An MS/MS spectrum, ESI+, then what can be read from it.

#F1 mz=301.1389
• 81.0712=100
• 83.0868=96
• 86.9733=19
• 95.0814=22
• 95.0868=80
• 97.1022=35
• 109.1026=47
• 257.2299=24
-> Fragments with one fitting formula: 109.1026 C8H13+, 97.1022 C7H13+, 95.0868 C7H11+, 83.0868 C6H11+, 81.0712 C6H9+. Candidate ion formulas, none certain: C13H21N2O6+ (score 0.26, explains 75%). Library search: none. It comes off at 7.8 min.

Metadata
Acquired on: Q Exactive
Preparation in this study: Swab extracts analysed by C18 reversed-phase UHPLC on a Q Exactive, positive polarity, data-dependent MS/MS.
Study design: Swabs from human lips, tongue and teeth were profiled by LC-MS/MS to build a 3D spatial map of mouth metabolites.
Run type: standard
Method: C18 RP-UHPLC, Q Exactive, positive mode
Data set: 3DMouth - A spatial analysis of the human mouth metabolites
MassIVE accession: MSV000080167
